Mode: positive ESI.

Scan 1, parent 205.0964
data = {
    132.0608: 5,
    132.0832: 7,
    144.0770: 5,
    159.0950: 9,
    188.0095: 5,
    188.0696: (100, "C11H10NO2+ (loss of NH3)"),
    189.0564: 7,
    189.0765: 13,
    205.0970: (19, "C11H13N2O2+ precursor")
}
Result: C11H13N2O2+; most likely C11H12N2O2 as [M+H]+. No structure assigned. This scan alone may not settle the call. Estimated probability 0.77. Retention time: 1.3 min.
Possible structures for C11H12N2O2 [M+H]+ (probability): 2-(1H-indol-3-ylmethylamino)acetic acid, O=C(O)CNCc1c[nH]c2ccccc12 11%; Tryptophan, NC(Cc1c[nH]c2ccccc12)C(=O)O 4%; other 85%

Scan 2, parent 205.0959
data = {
    144.0707: 12,
    144.0878: 4,
    146.0588: (19, "C9H8NO+ (loss of C2H5NO)"),
    178.9562: 9,
    188.0695: (100, "C11H10NO2+ (loss of NH3)"),
    189.0774: 9,
    205.0952: (20, "C11H13N2O2+ precursor")
}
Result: Likely Tryptophan, NC(Cc1c[nH]c2ccccc12)C(=O)O (C11H12N2O2, [M+H]+). Likely class: Indoles and derivatives. Estimated probability 0.76. Retention time: 1.4 min.
Possible structures for C11H12N2O2 [M+H]+ (probability): Tryptophan, NC(Cc1c[nH]c2ccccc12)C(=O)O 76%; other 24%

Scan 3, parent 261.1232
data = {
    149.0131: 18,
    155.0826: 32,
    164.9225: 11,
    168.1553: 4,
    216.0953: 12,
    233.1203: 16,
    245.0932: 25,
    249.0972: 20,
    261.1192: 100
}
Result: Composition C14H17N2O3+; not identified further. This scan alone may not settle the call. Retention time: 1.7 min.

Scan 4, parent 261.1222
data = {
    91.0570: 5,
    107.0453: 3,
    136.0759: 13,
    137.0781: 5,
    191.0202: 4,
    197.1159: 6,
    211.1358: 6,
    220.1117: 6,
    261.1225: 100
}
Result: Composition C14H17N2O3+; not identified further. This scan alone may not settle the call. Retention time: 2.0 min.

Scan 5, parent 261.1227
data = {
    107.0497: (9, "C7H7O+"),
    136.0763: (9, "C8H10NO+"),
    155.0798: (13, "C7H11N2O2+"),
    219.1015: (5, "C13H15O3+ (loss of CH2N2)"),
    233.1420: 2,
    237.9397: 6,
    238.9518: 8,
    261.1212: (100, "C14H17N2O3+ precursor")
}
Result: [M+H]+ of C14H16N2O3; a weak lead is cyclo(tyrosyl-prolyl), O=C1NC(Cc2ccc(O)cc2)C(=O)N2CCCC12 or something close to it. Estimated probability 0.61. Retention time: 2.0 min.
Possible structures for C14H16N2O3 [M+H]+ (probability): cyclo(tyrosyl-prolyl), O=C1NC(Cc2ccc(O)cc2)C(=O)N2CCCC12 61%; other 39%

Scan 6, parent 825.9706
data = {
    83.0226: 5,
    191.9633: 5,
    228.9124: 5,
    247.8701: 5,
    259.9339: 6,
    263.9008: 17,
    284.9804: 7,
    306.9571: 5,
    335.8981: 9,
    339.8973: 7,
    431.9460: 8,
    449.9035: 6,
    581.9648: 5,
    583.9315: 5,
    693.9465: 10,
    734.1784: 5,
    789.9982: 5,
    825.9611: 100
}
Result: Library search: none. No confident formula. Precursor loses HCl to 789.9982. Low-mass fragments fit 83.0226 C3H3N2O+. Retention time: 2.1 min.

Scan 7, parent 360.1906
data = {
    131.0719: 14,
    163.0735: 5,
    189.1424: 12,
    217.1392: 35,
    217.7831: 3,
    218.1334: 7,
    245.1292: (64, "C14H17N2O2+"),
    246.1304: 11,
    247.0074: 6,
    263.1482: 10,
    275.0917: 14,
    283.2689: 15,
    289.7601: 7,
    303.0390: 11,
    319.2301: 4,
    335.8380: 10,
    360.1887: (100, "C19H26N3O4+ precursor")
}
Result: [M+H]+ of C19H25N3O4; a weak lead is Pro-Phe-Pro, O=C(NC(Cc1ccccc1)C(=O)N1CCCC1C(=O)O)C1CCCN1 or something close to it. This scan alone may not settle the call. Estimated probability 0.65. Retention time: 2.4 min.
Possible structures for C19H25N3O4 [M+H]+ (probability): Pro-Phe-Pro, O=C(NC(Cc1ccccc1)C(=O)N1CCCC1C(=O)O)C1CCCN1 65%; Phe-Pro-Pro, NC(Cc1ccccc1)C(=O)N1CCCC1C(=O)N1CCCC1C(=O)O 7%; other 28%

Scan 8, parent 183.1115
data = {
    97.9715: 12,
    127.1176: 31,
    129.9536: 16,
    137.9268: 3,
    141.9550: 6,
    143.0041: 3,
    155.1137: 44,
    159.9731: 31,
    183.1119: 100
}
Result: Composition C9H15N2O2+; not identified further. This scan alone may not settle the call. Retention time: 2.4 min.

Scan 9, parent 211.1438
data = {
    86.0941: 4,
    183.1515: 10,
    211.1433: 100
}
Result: Composition C11H19N2O2+; not identified further. This scan alone may not settle the call. Retention time: 2.6 min.

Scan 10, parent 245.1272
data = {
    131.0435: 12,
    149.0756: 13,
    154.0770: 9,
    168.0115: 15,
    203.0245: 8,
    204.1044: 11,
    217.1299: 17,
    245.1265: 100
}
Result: Composition C14H17N2O2+; not identified further. This scan alone may not settle the call. Retention time: 2.7 min.

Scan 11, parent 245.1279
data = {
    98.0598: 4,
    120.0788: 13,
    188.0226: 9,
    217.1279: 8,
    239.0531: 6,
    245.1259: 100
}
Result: C14H17N2O2+; most likely C14H16N2O2 as [M+H]+. No structure assigned. Retention time: 2.9 min.

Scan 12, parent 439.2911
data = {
    170.9793: 5,
    173.0781: 5,
    183.1538: 22,
    204.9868: 4,
    211.1253: 8,
    211.1389: (10, "C6H19N4O4+"),
    229.1002: (8, "C18H13+"),
    229.1527: (34, "C11H21N2O3+"),
    230.1495: (12, "C10H20N3O3+"),
    322.8419: 7,
    324.2190: 9,
    324.9750: 4,
    326.2078: 4,
    369.1501: 4,
    418.8144: 4,
    423.0696: 4,
    436.6893: 4,
    439.2906: (100, "C22H39N4O5+ precursor")
}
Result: C22H39N4O5+; most likely C22H38N4O5 as [M+H]+. No structure assigned. Likely class: Polypeptides. This scan alone may not settle the call. Estimated probability 0.93. Retention time: 3.0 min.

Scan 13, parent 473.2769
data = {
    120.0821: (9, "C8H10N+"),
    126.0521: 10,
    166.0850: (11, "C9H12NO2+"),
    197.0412: 6,
    214.1606: (7, "C15H20N+"),
    217.1352: 14,
    226.9493: 10,
    229.1504: 9,
    231.1459: 6,
    245.1285: (24, "C14H17N2O2+"),
    263.1416: (6, "C19H19O+"),
    279.1679: 16,
    280.0568: 7,
    318.9662: 8,
    360.2009: 7,
    376.2200: (10, "C20H30N3O4+ (loss of C5H7NO)"),
    471.1767: 8,
    473.2760: (100, "C25H37N4O5+ precursor")
}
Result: C25H37N4O5+; most likely C25H36N4O5 as [M+H]+. No structure assigned. Likely class: Polypeptides. This scan alone may not settle the call. Estimated probability 0.84. Retention time: 3.2 min.

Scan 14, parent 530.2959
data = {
    155.0835: (8, "C12H11+"),
    183.1466: 13,
    217.1358: 29,
    228.9968: 9,
    229.1547: (100, "C11H21N2O3+"),
    230.1600: 14,
    252.8962: 8,
    256.1591: (8, "C7H22N5O5+"),
    263.1375: (7, "C14H19N2O3+"),
    361.8741: 9,
    371.2027: 10,
    399.1999: (16, "C21H27N4O4+"),
    417.1753: (9, "C20H25N4O6+"),
    424.9776: 9,
    433.9373: 9,
    447.8732: 9,
    476.0105: 9,
    530.2974: (95, "C27H40N5O6+ precursor")
}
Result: [M+H]+ of C27H39N5O6; a weak lead is CCC(C)C(NC(=O)C1CCCN1C(=O)CNC(=O)C1CCCN1C(=O)C(N)Cc1ccccc1)C(=O)O or something close to it. Likely class: Polypeptides. This scan alone may not settle the call. Estimated probability 0.52. Retention time: 3.2 min.
Possible structures for C27H39N5O6 [M+H]+ (probability): CCC(C)C(NC(=O)C1CCCN1C(=O)CNC(=O)C1CCCN1C(=O)C(N)Cc1ccccc1)C(=O)O 33%; CC(C)CC(NC(=O)C1CCCN1C(=O)CNC(=O)C1CCCN1C(=O)C(N)Cc1ccccc1)C(=O)O (in silico) 7%; CCC(C)C(NC(=O)C1CCCN1C(=O)C(Cc1ccccc1)NC(=O)C1CCCN1C(=O)CN)C(=O)O 3%; other 57%

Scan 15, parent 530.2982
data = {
    120.0696: 6,
    128.0913: 7,
    183.1514: 6,
    226.1224: (7, "C15H16NO+"),
    229.0988: 4,
    229.1529: (74, "C11H21N2O3+"),
    230.1567: 14,
    245.1215: (9, "C9H17N4O4+"),
    274.1485: (5, "C10H20N5O4+"),
    284.1318: (10, "C11H18N5O4+"),
    302.1510: (12, "C16H20N3O3+"),
    376.2089: (17, "C21H30NO5+"),
    377.2270: 6,
    397.2763: 7,
    399.2003: (10, "C21H27N4O4+"),
    471.0423: 5,
    512.2765: 7,
    530.3000: (100, "C27H40N5O6+ precursor")
}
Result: [M+H]+ of C27H39N5O6; a weak lead is CCC(C)C(NC(=O)C1CCCN1C(=O)CNC(=O)C1CCCN1C(=O)C(N)Cc1ccccc1)C(=O)O or something close to it. Likely class: Polypeptides. This scan alone may not settle the call. Estimated probability 0.52. Retention time: 3.2 min.
Possible structures for C27H39N5O6 [M+H]+ (probability): CCC(C)C(NC(=O)C1CCCN1C(=O)CNC(=O)C1CCCN1C(=O)C(N)Cc1ccccc1)C(=O)O 33%; CC(C)CC(NC(=O)C1CCCN1C(=O)CNC(=O)C1CCCN1C(=O)C(N)Cc1ccccc1)C(=O)O (in silico) 7%; CCC(C)C(NC(=O)C1CCCN1C(=O)C(Cc1ccccc1)NC(=O)C1CCCN1C(=O)CN)C(=O)O 3%; other 57%

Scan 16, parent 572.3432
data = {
    197.1317: (22, "C15H17+"),
    204.1427: (6, "C7H18N5O2+"),
    231.1220: 9,
    247.1226: (7, "C17H15N2+"),
    279.1417: 6,
    279.1663: 5,
    290.1178: (5, "C19H16NO2+"),
    308.0279: 7,
    355.1832: (6, "C17H27N2O6+"),
    360.1990: 5,
    363.1301: (5, "C16H19N4O6+"),
    369.1377: 6,
    376.2239: 11,
    441.2520: 9,
    473.2778: (50, "C25H37N4O5+ (loss of C5H9NO)"),
    474.2590: (6, "C25H36N3O6+ (loss of C5H10N2)"),
    474.2926: (8, "C26H40N3O5+ (loss of C4H6N2O)"),
    572.3422: (100, "C30H46N5O6+ precursor")
}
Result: [M+H]+ of C30H45N5O6; a weak lead is CC(C)CC(NC(=O)C(Cc1ccccc1)NC(=O)C1CCCN1C(=O)C1CCCN1C(=O)C(N)C(C)C)C(=O)O or something close to it. Likely class: Polypeptides. This scan alone may not settle the call. Estimated probability 0.52. Retention time: 3.4 min.
Possible structures for C30H45N5O6 [M+H]+ (probability): CC(C)CC(NC(=O)C(Cc1ccccc1)NC(=O)C1CCCN1C(=O)C1CCCN1C(=O)C(N)C(C)C)C(=O)O 36%; CCC(C)C(NC(=O)C(Cc1ccccc1)NC(=O)C1CCCN1C(=O)C1CCCN1C(=O)C(N)C(C)C)C(=O)O (in silico) 3%; other 61%

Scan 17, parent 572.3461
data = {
    169.1300: 5,
    197.1294: (13, "C10H17N2O2+"),
    198.1119: (4, "C10H16NO3+"),
    217.1242: 2,
    246.1314: 2,
    279.1698: (3, "C15H23N2O3+"),
    342.2100: (2, "C15H28N5O4+"),
    376.2262: (7, "C25H30NO2+"),
    385.1943: 4,
    414.9301: 3,
    441.2491: 8,
    449.0966: 4,
    473.2732: (24, "C25H37N4O5+ (loss of C5H9NO)"),
    474.2117: 2,
    474.2647: (13, "C24H36N5O5+ (loss of C6H10O)"),
    504.8547: 3,
    568.4089: 3,
    572.3420: (100, "C30H46N5O6+ precursor")
}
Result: [M+H]+ of C30H45N5O6; a weak lead is CC(C)CC(NC(=O)C(Cc1ccccc1)NC(=O)C1CCCN1C(=O)C1CCCN1C(=O)C(N)C(C)C)C(=O)O or something close to it. This scan alone may not settle the call. Estimated probability 0.51. Retention time: 3.4 min.
Possible structures for C30H45N5O6 [M+H]+ (probability): CC(C)CC(NC(=O)C(Cc1ccccc1)NC(=O)C1CCCN1C(=O)C1CCCN1C(=O)C(N)C(C)C)C(=O)O 27%; CCC(C)C(NC(=O)C(Cc1ccccc1)NC(=O)C1CCCN1C(=O)C1CCCN1C(=O)C(N)C(C)C)C(=O)O (in silico) 3%; other 70%

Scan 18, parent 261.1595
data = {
    170.1068: 9,
    188.1442: (17, "C13H18N+ (loss of C2H3NO2)"),
    212.9955: 4,
    216.1340: 5,
    217.1034: 7,
    225.0805: 8,
    233.1619: (16, "C14H21N2O+ (loss of CO)"),
    238.9398: 6,
    245.0994: 5,
    261.1581: (100, "C15H21N2O2+ precursor")
}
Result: Tentative composition C15H21N2O2+. Estimated probability 0.67. Retention time: 3.5 min.

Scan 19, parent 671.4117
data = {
    217.1315: (6, "C13H17N2O+"),
    245.1298: 8,
    376.2339: 7,
    473.2751: 100,
    474.2797: 21,
    671.4111: (47, "C35H55N6O7+ precursor")
}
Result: [M+H]+ of C35H54N6O7; a weak lead is CC(C)CC(NC(=O)C(Cc1ccccc1)NC(=O)C1CCCN1C(=O)C1CCCN1C(=O)C(NC(=O)C(N)C(C)C)C(C)C)C(=O)O or something close to it. Likely class: Polypeptides. Estimated probability 0.55. Retention time: 3.6 min.
Possible structures for C35H54N6O7 [M+H]+ (probability): CC(C)CC(NC(=O)C(Cc1ccccc1)NC(=O)C1CCCN1C(=O)C1CCCN1C(=O)C(NC(=O)C(N)C(C)C)C(C)C)C(=O)O 55%; CCC(C)C(NC(=O)C(Cc1ccccc1)NC(=O)C1CCCN1C(=O)C1CCCN1C(=O)C(NC(=O)C(N)C(C)C)C(C)C)C(=O)O (in silico) 5%; other 40%

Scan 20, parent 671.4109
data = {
    217.1283: (27, "C8H17N4O3+"),
    218.1344: 15,
    245.1233: (17, "C9H17N4O4+"),
    279.1706: 19,
    280.1740: 7,
    296.1992: (6, "C20H26NO+"),
    310.1364: 6,
    360.1799: 11,
    376.2162: (19, "C15H30N5O6+"),
    417.1913: 7,
    433.9542: 8,
    448.8229: 8,
    473.1271: 10,
    473.2040: (9, "C23H29N4O7+"),
    473.2759: (84, "C25H37N4O5+"),
    474.2798: (54, "C27H40NO6+"),
    475.2827: 14,
    671.4106: (100, "C35H55N6O7+ precursor")
}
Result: Tentative composition C35H55N6O7+. Estimated probability 0.63. Retention time: 3.6 min.
Possible structures for C35H54N6O7 [M+H]+ (probability): CC(C)CC(NC(=O)C(Cc1ccccc1)NC(=O)C1CCCN1C(=O)C1CCCN1C(=O)C(NC(=O)C(N)C(C)C)C(C)C)C(=O)O 38%; other 62%

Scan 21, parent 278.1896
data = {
    91.0523: (2, "C7H7+"),
    92.0551: 2,
    105.0694: (4, "C8H9+"),
    140.8976: 1,
    155.0850: (3, "C12H11+"),
    178.0783: 1,
    179.0851: (3, "C14H11+ (loss of C6H13N)"),
    191.0852: (3, "C15H11+ (loss of C5H13N)"),
    192.0879: 2,
    193.1028: 1,
    197.0370: 1,
    203.0722: 1,
    204.0949: 2,
    205.0960: 3,
    218.1100: 3,
    232.1235: 1,
    233.1317: (15, "C18H17+ (loss of C2H7N)"),
    278.1903: (100, "C20H24N+ precursor")
}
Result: Composition C20H24N+; not identified further. This scan alone may not settle the call. Estimated probability 0.98. Retention time: 4.2 min.

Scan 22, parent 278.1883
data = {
    117.0554: 20,
    117.0714: 15,
    191.0844: (36, "C15H11+ (loss of C5H13N)"),
    203.0848: 6,
    218.1090: 15,
    221.1086: 9,
    236.0315: 13,
    254.0836: 11,
    262.2270: 16,
    278.1916: (100, "C20H24N+ precursor")
}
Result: Composition C20H24N+; not identified further. This scan alone may not settle the call. Estimated probability 0.96. Retention time: 4.2 min.

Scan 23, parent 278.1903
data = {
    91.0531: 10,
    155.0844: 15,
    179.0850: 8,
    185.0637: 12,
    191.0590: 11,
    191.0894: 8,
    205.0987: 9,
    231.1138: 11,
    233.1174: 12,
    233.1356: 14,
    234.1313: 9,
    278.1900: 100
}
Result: Composition C20H24N+; not identified further. Retention time: 4.2 min.

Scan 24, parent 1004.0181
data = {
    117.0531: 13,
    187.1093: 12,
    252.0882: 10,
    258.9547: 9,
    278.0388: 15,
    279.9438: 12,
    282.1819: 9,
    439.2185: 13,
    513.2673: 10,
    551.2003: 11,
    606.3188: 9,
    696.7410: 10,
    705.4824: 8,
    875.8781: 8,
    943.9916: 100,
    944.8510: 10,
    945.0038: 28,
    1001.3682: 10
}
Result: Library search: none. No confident formula. Precursor loses C2H4O2 to 943.9916. Low-mass fragments fit 117.0531 C5H9O3+. Retention time: 4.7 min.

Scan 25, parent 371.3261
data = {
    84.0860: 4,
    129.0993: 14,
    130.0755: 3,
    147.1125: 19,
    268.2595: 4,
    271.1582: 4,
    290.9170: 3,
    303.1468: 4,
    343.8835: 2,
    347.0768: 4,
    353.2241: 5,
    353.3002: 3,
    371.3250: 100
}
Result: Tentative composition C21H43N2O3+. This scan alone may not settle the call. Retention time: 5.3 min.

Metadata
Source: Staphylococcus aureus
Mass spectrometer: maXis
Material: bacterial isolate extract
Extract: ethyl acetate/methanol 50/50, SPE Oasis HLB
Clinical group: atopic dermatitis
Data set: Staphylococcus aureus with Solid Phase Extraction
Keywords: metabolomics, LC-MS
